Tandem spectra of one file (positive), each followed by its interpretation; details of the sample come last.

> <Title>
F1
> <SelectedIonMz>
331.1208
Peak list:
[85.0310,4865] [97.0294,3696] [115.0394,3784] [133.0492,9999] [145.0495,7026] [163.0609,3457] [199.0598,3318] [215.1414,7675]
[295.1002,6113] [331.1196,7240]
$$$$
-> Precursor loses 2 H2O to 295.1002. Eluted at 0.4 min.

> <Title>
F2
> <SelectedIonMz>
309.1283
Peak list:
[85.0298,3305] [C4H5O2+] [111.0442,1323] [C6H7O2+] [112.0401,9350] [C5H6NO2+] [127.0384,1838] [C6H7O3+] [130.0497,9999] [C5H8NO3+] [145.0493,5873] [C6H9O4+] [163.0579,1495] [C6H11O5+] [199.0584,2252] [C9H11O5+]
[273.0947,2700] [292.0992,1709] [C11H18NO8+ (loss of NH3)]
$$$$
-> Tentative composition C11H21N2O8+. A better scan would help confirm this. Confidence 0.74. Eluted at 0.4 min.

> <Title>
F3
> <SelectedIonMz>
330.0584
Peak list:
[85.0303,4116] [97.0299,4682] [C5H5O2+] [115.0384,4191] [C5H7O3+] [127.0378,2339] [C6H7O3+] [133.0493,9999] [C5H9O4+] [145.0495,4929] [C6H9O4+] [163.0611,2588] [C6H11O5+] [215.1411,2614]
[295.1006,7314] [330.0568,2966] [precursor]
$$$$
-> Tentative composition C11H17KNO8+. This ion alone may not settle the call. Confidence 0.72. Eluted at 0.5 min.

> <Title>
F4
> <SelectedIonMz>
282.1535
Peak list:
[85.0308,4716] [85.0678,877] [91.0404,663] [C3H7O3+] [97.0305,1376] [127.0382,3205] [C6H7O3+] [145.0496,9999] [C6H9O4+] [146.0542,716] [163.0599,4018] [C6H11O5+]
[229.1071,1070] [C11H17O5+ (loss of 2 H2O + NH3)] [282.1524,790] [precursor]
$$$$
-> Tentative composition C11H24NO7+. Confidence 0.59. Eluted at 0.5 min.

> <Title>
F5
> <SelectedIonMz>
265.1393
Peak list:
[85.0309,3991] [97.0301,795] [C5H5O2+] [122.0710,987] [127.0388,2697] [C6H7O3+] [138.0553,8359] [C7H8NO2+] [145.0498,9999] [C6H9O4+] [163.0598,2707] [C6H11O5+] [177.0550,5185]
[180.0840,2239] [265.1391,5024] [precursor]
$$$$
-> C10H21N2O6+; most likely C10H17NO6 as [M+NH4]+. No structure assigned. A better scan would help confirm this. Confidence 0.88. Eluted at 0.5 min.
Candidates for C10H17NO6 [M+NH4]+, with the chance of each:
45% Linamarin, CC(C)(C#N)OC1OC(CO)C(O)C(O)C1O
55% none of these

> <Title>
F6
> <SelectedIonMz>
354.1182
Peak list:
[91.0556,7275] [C7H7+] [127.0386,3869] [C6H7O3+] [137.0595,3264] [C8H9O2+] [155.0324,2519] [C7H7O4+] [157.1221,1808] [173.0438,9999] [C7H9O5+] [201.0388,1866] [C8H9O6+] [309.0957,2236] [C15H17O7+ (loss of CH3NO)]
[319.0784,1913] [C16H15O7+ (loss of H2O + NH3)] [354.1178,7270] [precursor]
$$$$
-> Tentative composition C16H20NO8+. This ion alone may not settle the call. Confidence 0.52. Eluted at 0.5 min.

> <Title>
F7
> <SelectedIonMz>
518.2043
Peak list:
[128.1175,1074] [221.1867,889] [299.1996,2756] [C20H27O2+] [397.1667,2978] [C20H29O6S+] [401.1982,1471] [C20H33O6S+] [403.2110,788] [C20H35O6S+] [499.1638,2549] [500.1659,1022]
[501.1772,9999] [C23H33O10S+ (loss of NH3)] [502.1836,1883]
$$$$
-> Tentative composition C23H36NO10S+. Confidence 0.53. Eluted at 0.6 min.

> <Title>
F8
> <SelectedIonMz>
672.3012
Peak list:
[124.0397,7631] [C6H6NO2+] [267.1741,2171] [C19H23O+] [277.1554,2193] [C20H21O+] [295.1677,6210] [C20H23O2+] [313.1764,2917] [C20H25O3+] [436.2120,2132] [496.2291,3264] [C28H34NO7+] [570.2694,4113] [C31H40NO9+]
[612.2739,3393] [C33H42NO10+ (loss of C2H4O2)] [672.3004,9999] [precursor]
$$$$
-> Tentative composition C35H46NO12+. Confidence 0.75. Eluted at 3.9 min.

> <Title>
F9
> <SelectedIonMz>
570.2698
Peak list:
[121.1014,687] [C9H13+] [124.0393,9999] [C6H6NO2+] [125.0430,732] [295.1672,1249] [C20H23O2+] [313.1770,3142] [C20H25O3+] [314.1808,806] [331.1874,4958] [C20H27O4+] [332.1945,1341]
[447.2383,1101] [C25H35O7+] [570.2690,2043] [precursor]
$$$$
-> C31H40NO9+; most likely C31H39NO9 as [M+H]+. No structure assigned. Confidence 0.87. Eluted at 4.4 min.

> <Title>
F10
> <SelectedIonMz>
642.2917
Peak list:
[106.0296,3623] [C6H4NO+] [124.0394,9999] [C6H6NO2+] [251.1776,2081] [C19H23+] [279.1729,4135] [C20H23O+] [297.1826,7094] [C20H25O2+] [420.2181,4187] [438.2272,2529] [C26H32NO5+] [480.2400,2998] [C28H34NO6+]
[540.2563,3735] [C30H38NO8+] [642.2886,3623] [precursor]
$$$$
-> Tentatively C=C1C(OC(C)=O)CC(OC(=O)c2cccnc2)C(C)(C)C=CC(C)C(=O)C2(OC(C)=O)CC(C)C(OC(C)=O)C2C1OC(C)=O or a related isomer (C34H43NO11, [M+H]+). Confidence 0.51. Eluted at 4.8 min.
Candidates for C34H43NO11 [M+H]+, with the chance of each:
27% C=C1C(OC(C)=O)CC(OC(=O)c2cccnc2)C(C)(C)C=CC(C)C(=O)C2(OC(C)=O)CC(C)C(OC(C)=O)C2C1OC(C)=O
8% C=C1CC(OC(C)=O)C(OC(=O)c2cccnc2)C(C)(C)C=CC(C)C(=O)C2(OC(C)=O)CC(C)C(OC(C)=O)C2C1OC(C)=O
65% none of these

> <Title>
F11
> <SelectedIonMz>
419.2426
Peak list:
[119.0858,1708] [C9H11+] [243.1725,2137] [C17H23O+] [253.1629,1271] [C11H25O6+] [267.1714,1899] [C19H23O+] [271.1695,1481] [C18H23O2+] [285.1832,9999] [C19H25O2+] [286.1842,3349] [313.1779,4428] [C20H25O3+]
[331.1875,1605] [C20H27O4+ (loss of C4H8O2)] [419.2409,1429] [precursor]
$$$$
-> C24H35O6+; most likely C24H34O6 as [M+H]+. No structure assigned. Confidence 0.81. Eluted at 4.8 min.

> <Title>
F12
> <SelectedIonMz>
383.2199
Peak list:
[225.1266,1987] [C16H17O+] [239.1040,2951] [C16H15O2+] [253.1561,1545] [C18H21O+] [257.1144,4585] [C16H17O3+] [267.1747,3103] [C19H23O+] [277.1610,2307] [C20H21O+] [295.1686,9999] [C20H23O2+ (loss of C4H8O2)] [296.1708,2917]
[313.1762,3977] [C20H25O3+ (loss of C4H6O)] [383.2181,1605] [precursor]
$$$$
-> Tentative composition C24H31O4+. Confidence 0.89. Eluted at 4.9 min.

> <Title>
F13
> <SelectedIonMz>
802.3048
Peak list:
[105.0358,198] [106.0305,219] [124.0403,222] [C6H6NO2+] [146.0201,86] [C6H5NNaO2+] [159.1158,92] [720.3000,195] [721.3139,204] [C40H49O12+ (loss of CNNaO2)] [742.2787,423] [C39H45NNaO12+ (loss of C2H4O2)]
[743.3017,181] [C40H48NaO12+ (loss of CHNO2)] [802.3028,9999] [precursor]
$$$$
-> Tentative composition C41H49NNaO14+. Confidence 0.67. Eluted at 4.9 min.

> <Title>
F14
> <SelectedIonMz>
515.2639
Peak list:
[83.0507,6537] [C5H7O+] [161.0963,3999] [C11H13O+] [229.1580,2141] [267.1728,5576] [277.1579,3405] [285.1852,2278] [295.1690,7792] [313.1789,5058]
[355.1915,2922] [515.2615,9999] [precursor]
$$$$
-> C27H40NaO8+; most likely C27H40O8 as [M+Na]+. No structure assigned. This ion alone may not settle the call. Confidence 0.82. Eluted at 4.9 min.

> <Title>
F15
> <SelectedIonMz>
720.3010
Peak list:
[105.0344,9999] [C7H5O+] [106.0350,2344] [124.0391,6650] [C6H6NO2+] [277.1564,1927] [C20H21O+] [295.1671,5307] [C20H23O2+] [496.2336,2485] [618.2673,3652] [C35H40NO9+] [660.2819,3979] [C37H42NO10+ (loss of C2H4O2)]
[661.2790,2053] [720.3010,7436] [precursor]
$$$$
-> C39H46NO12+; most likely C39H45NO12 as [M+H]+. No structure assigned. Confidence 0.85. Eluted at 5.1 min.

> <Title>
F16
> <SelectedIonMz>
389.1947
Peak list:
[125.0610,2224] [C7H9O2+] [149.0239,3388] [C8H5O3+] [151.0759,2326] [C9H11O2+] [209.1315,2012] [C16H17+] [231.1017,3313] [C14H15O3+] [283.1663,2149] [C19H23O2+] [291.1218,3264] [C16H19O5+ (loss of C6H10O)] [311.1609,2607] [C20H23O3+ (loss of C2H6O3)]
[329.1771,2717] [C20H25O4+ (loss of C2H4O2)] [389.1928,9999] [precursor]
$$$$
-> The ion is C22H29O6+. A better scan would help confirm this. Confidence 0.95. Eluted at 5.2 min.

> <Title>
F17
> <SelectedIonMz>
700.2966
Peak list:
[106.0292,2457] [C6H4NO+] [124.0391,9999] [C6H6NO2+] [249.1622,2795] [C19H21+] [267.1725,4274] [C19H23O+] [277.1563,5532] [C20H21O+] [295.1680,6166] [C20H23O2+] [478.2209,2790] [C28H32NO6+] [520.2310,3518] [C30H34NO7+]
[640.2725,2318] [C34H42NO11+ (loss of C2H4O2)] [700.2938,9950] [precursor]
$$$$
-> Tentative composition C36H46NO13+. Confidence 0.82. Eluted at 5.2 min.

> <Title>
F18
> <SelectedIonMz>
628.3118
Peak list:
[106.0304,2001] [124.0390,9999] [C6H6NO2+] [269.1896,1850] [C19H25O+] [279.1715,2304] [C20H23O+] [297.1834,5537] [C20H25O2+] [420.2166,3271] [C26H30NO4+] [438.2252,2387] [C26H32NO5+] [568.2866,1654] [C32H42NO8+ (loss of C2H4O2)]
[586.3021,4326] [C32H44NO9+ (loss of C2H2O)] [628.3074,4670] [precursor]
$$$$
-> Tentatively C=C1CC(OC(C)=O)C(OC(=O)c2cccnc2)C(C)(C)C=CC(C)C(=O)C2(OC(C)=O)CC(C)C(OC(=O)C(C)C)C2C1O or a related isomer (C34H45NO10, [M+H]+). Confidence 0.51. Eluted at 5.3 min.

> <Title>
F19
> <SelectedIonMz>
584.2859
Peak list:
[121.1023,937] [C9H13+] [124.0396,9999] [C6H6NO2+] [125.0427,969] [295.1676,1767] [C20H23O2+] [313.1786,3715] [C20H25O3+] [314.1827,1047] [331.1885,3242] [C20H27O4+] [332.1917,911]
[461.2527,1952] [C26H37O7+] [584.2848,2086] [precursor]
$$$$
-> Tentatively CC(=O)OC(CC1=CC(=O)OC1)C1(C)C2CCC=C(C)C2(C)C(OC(=O)c2cccnc2)C(OC(=O)C(C)C)C1(C)O or a related isomer (C32H41NO9, [M+H]+). Confidence 0.51. Eluted at 5.4 min.
Candidates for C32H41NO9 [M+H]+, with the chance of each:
22% CC(=O)OC(CC1=CC(=O)OC1)C1(C)C2CCC=C(C)C2(C)C(OC(=O)c2cccnc2)C(OC(=O)C(C)C)C1(C)O
78% none of these

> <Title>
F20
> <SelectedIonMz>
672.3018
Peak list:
[106.0294,4218] [C6H4NO+] [124.0389,8910] [C6H6NO2+] [267.1725,5331] [C19H23O+] [277.1568,6620] [C20H21O+] [295.1677,9999] [C20H23O2+] [296.1760,2453] [313.1770,4118] [C20H25O3+] [468.2384,3049]
[538.2446,4482] [C30H36NO8+] [672.3036,3042] [precursor]
$$$$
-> C35H46NO12+; most likely C35H45NO12 as [M+H]+. No structure assigned. Confidence 0.90. Eluted at 5.4 min.

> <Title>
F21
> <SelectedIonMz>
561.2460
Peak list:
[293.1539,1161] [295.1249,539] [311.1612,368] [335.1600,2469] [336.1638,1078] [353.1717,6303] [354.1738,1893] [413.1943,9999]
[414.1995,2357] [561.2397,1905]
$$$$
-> Tentative composition C31H38NaO8+. Confidence 0.61. Eluted at 5.5 min.

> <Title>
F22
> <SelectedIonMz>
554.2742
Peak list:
[124.0393,8798] [C6H6NO2+] [125.0437,727] [267.1713,628] [C19H23O+] [297.1831,3174] [C20H25O2+] [315.1942,9999] [C20H27O3+] [316.1982,2420] [371.2175,2389] [C23H31O4+] [431.2444,796] [C25H35O6+]
[475.2295,631] [C26H35O8+ (loss of C5H5N)] [554.2735,2180] [precursor]
$$$$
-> Tentative composition C31H40NO8+. Confidence 0.53. Eluted at 5.5 min.

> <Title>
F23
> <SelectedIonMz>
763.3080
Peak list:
[106.0309,3254] [124.0390,7201] [C6H6NO2+] [267.1721,2754] [277.1584,4072] [C20H21O+] [295.1687,3740] [C20H23O2+] [313.1811,1926] [C20H25O3+] [400.1898,1749] [C26H26NO3+] [436.2100,1891] [C26H30NO5+]
[703.2843,2041] [C38H43N2O11+ (loss of C2H4O2)] [763.3079,9999] [precursor]
$$$$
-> Tentative composition C40H47N2O13+. Confidence 0.75. Eluted at 5.5 min.

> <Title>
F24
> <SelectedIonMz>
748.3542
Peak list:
[105.0346,5449] [C7H5O+] [197.1161,2939] [C11H17O3+] [267.1724,3078] [C19H23O+] [277.1560,4091] [C20H21O+] [295.1677,9999] [C20H23O2+] [296.1708,2243] [313.1788,5561] [C20H25O3+] [355.1892,5956] [C22H27O4+]
[373.2014,3454] [C22H29O5+] [415.2122,2458]
$$$$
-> C38H54NO14+; most likely C38H50O14 as [M+NH4]+. No structure assigned. Confidence 0.89. Eluted at 5.5 min.

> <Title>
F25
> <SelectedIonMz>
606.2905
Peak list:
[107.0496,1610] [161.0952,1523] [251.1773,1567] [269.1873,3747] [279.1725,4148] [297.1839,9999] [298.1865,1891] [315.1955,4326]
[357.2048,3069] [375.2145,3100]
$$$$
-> Tentative formulas, best first: C31H44NO11+ (score 0.23, explains 96%). Eluted at 5.6 min.

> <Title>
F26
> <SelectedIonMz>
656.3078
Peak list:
[106.0293,3298] [C6H4NO+] [124.0397,9999] [C6H6NO2+] [279.1725,6376] [C20H23O+] [297.1837,8241] [C20H25O2+] [420.2159,5986] [C26H30NO4+] [438.2268,4350] [C26H32NO5+] [480.2383,3645] [554.2750,6752] [C31H40NO8+]
[596.2847,5078] [C33H42NO9+ (loss of C2H4O2)] [656.3066,7045] [precursor]
$$$$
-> C35H46NO11+; most likely C35H45NO11 as [M+H]+. No structure assigned. Confidence 0.82. Eluted at 5.6 min.
Candidates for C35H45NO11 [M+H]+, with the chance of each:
36% C=C1CC(OC(C)=O)C(OC(=O)c2cccnc2)C(C)(C)C=CC(C)C(=O)C2(OC(C)=O)CC(C)C(OC(=O)CC)C2C1OC(C)=O
64% none of these

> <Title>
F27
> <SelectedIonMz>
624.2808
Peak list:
[124.0394,7568] [C6H6NO2+] [173.0954,1953] [C12H13O+] [235.1472,3093] [C18H19+] [247.1475,2060] [C19H19+] [263.1413,6225] [C19H19O+] [265.1570,5039] [C19H21O+] [293.1513,9999] [C20H21O2+] [294.1551,1915]
[311.1625,2995] [C20H23O3+] [416.1837,1981] [C26H26NO4+]
$$$$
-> Tentatively C=C(C)C1C=CC(OC(=O)c2cccnc2)C23COC(C)(C(=O)C4(OC(C)=O)CC(C)C(OC(=O)CC)C4C2OC(=O)CC)C13 or a related isomer (C34H41NO10, [M+H]+). Confidence 0.51. Eluted at 5.6 min.
Candidates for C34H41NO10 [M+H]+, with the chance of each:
8% C=C(C)C1C=CC(OC(=O)c2cccnc2)C23COC(C)(C(=O)C4(OC(C)=O)CC(C)C(OC(=O)CC)C4C2OC(=O)CC)C13
6% C=C(C)C1C=CC(OC(=O)c2ccccn2)C23COC(C)(C(=O)C4(OC(C)=O)CC(C)C(OC(=O)CC)C4C2OC(=O)CC)C13
86% none of these

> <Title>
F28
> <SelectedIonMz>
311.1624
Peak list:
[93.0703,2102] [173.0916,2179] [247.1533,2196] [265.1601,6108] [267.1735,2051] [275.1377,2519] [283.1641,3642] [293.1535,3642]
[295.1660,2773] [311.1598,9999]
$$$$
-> Tentative composition C20H23O3+. Eluted at 5.7 min.

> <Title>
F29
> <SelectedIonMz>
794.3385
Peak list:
[105.0342,8857] [C7H5O+] [124.0394,9999] [C6H6NO2+] [277.1574,4255] [C20H21O+] [295.1670,8402] [C20H23O2+] [418.2011,5502] [C26H28NO4+] [552.2585,3872] [612.2770,3825] [734.3156,9350] [C40H48NO12+ (loss of C2H4O2)]
[735.3181,3818] [794.3393,4790] [precursor]
$$$$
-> Tentative composition C42H52NO14+. Confidence 0.67. Eluted at 5.8 min.

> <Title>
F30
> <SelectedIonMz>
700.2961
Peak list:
[124.0402,8920] [C6H6NO2+] [277.1577,4030] [C20H21O+] [295.1671,8671] [C20H23O2+] [418.1990,6523] [C26H28NO4+] [478.2239,4582] [538.2418,4626] [C30H36NO8+] [598.2642,5029] [C32H40NO10+] [640.2733,9999] [C34H42NO11+ (loss of C2H4O2)]
[641.2812,3957] [700.2930,3466] [precursor]
$$$$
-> Likely Jatrophane 1, C=C1C(OC(C)=O)CC(OC(=O)c2cccnc2)C(C)(C)C=CC(C)C(=O)C2(OC(C)=O)CC(C)(OC(C)=O)C(OC(C)=O)C2C1OC(C)=O or a close isomer (C36H45NO13, [M+H]+). Confidence 0.79. Eluted at 5.8 min.
Candidates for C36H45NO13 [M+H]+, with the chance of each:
10% Jatrophane 1, C=C1C(OC(C)=O)CC(OC(=O)c2cccnc2)C(C)(C)C=CC(C)C(=O)C2(OC(C)=O)CC(C)(OC(C)=O)C(OC(C)=O)C2C1OC(C)=O
90% none of these

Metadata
Mass spectrometer: Maxis II q-TOF
Preparation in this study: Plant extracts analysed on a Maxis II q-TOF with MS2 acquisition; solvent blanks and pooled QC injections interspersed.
This injection: run type: pooled QC
Title: Various plant parts
